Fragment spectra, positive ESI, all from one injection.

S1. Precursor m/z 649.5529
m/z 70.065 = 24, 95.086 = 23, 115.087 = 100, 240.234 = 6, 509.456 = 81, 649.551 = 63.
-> Tentatively CCCCCC=CCC=CCCCCCCCC(=O)OC(CCCCCCCC)CCCCCCC(=O)NC(CCCN)C(=O)O or a related isomer (C39H72N2O5, [M+H]+). Confidence 0.51. Elutes at 22.1 min.
Structure candidates for C39H72N2O5 [M+H]+, most likely first: CCCCCCC=CCCCCCCCCC(O)C(=O)OC(CCCCCCCCCCCCC)CC(=O)NC1CCCNC1=O 30% | CCCCCC=CCC=CCCCCCCCC(=O)OC(CCCCCCCC)CCCCCCC(=O)NC(CCCN)C(=O)O 13% | CCCCCCC=CCC=CCCCCCCCC(=O)OC(CCCCCCC)CCCCCCC(=O)NC(CCCN)C(=O)O 4% | CCCCCC=CCC=CCCCCCCCCCC(=O)OC(CCCCCC)CCCCCCC(=O)NC(CCCN)C(=O)O 4% | CCCCCC=CCC=CCCCCCCCCCCCC(=O)OC(CCCCC)CCCCCC(=O)NC(CCCN)C(=O)O 4% | not listed 45%
Annotated peaks: 70.065 C4H8N+ | 95.086 C7H11+ | 115.087 C5H11N2O+ | 509.456 C32H61O4+ | 649.551 C39H73N2O5+ precursor

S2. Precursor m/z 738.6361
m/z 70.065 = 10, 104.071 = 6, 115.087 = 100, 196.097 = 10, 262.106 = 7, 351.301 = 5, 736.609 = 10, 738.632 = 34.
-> Low-mass fragments fit 115.087 C5H11N2O+, 104.071 C4H10NO2+, 70.065 C4H8N+. Elutes at 22.1 min.

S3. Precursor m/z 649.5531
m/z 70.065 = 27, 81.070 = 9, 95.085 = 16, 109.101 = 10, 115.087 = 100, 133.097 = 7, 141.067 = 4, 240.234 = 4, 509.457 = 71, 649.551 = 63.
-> Ion C39H73N2O5+, likely [M+H]+ of C39H72N2O5; structure open. Confidence 0.91. Elutes at 22.1 min.
Structure candidates for C39H72N2O5 [M+H]+, most likely first: CCCCCCC=CCCCCCCCC(=O)OC(C=CCCCCCCCC)CCCCCCC(=O)NC(CCCN)C(=O)O 6% | CCCCCC=CCC=CCCCCCCCC(=O)OC(CCCCCCCC)CCCCCCC(=O)NC(CCCN)C(=O)O 6% | not listed 88%
Annotated peaks: 70.065 C4H8N+ | 81.070 C6H9+ | 95.085 C7H11+ | 109.101 C8H13+ | 115.087 C5H11N2O+ | 133.097 C5H13N2O2+ | 509.457 C32H61O4+ | 649.551 C39H73N2O5+ precursor

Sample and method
Organism: Vibrio
Instrument: impact II
Study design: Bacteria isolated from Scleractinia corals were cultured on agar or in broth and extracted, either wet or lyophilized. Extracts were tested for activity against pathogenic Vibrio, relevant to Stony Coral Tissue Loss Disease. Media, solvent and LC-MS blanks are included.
Sample: extract: Wet; strain: Of-T6-17; medium: agar
Study: Bacterial Isolates from Scleractinia Coral
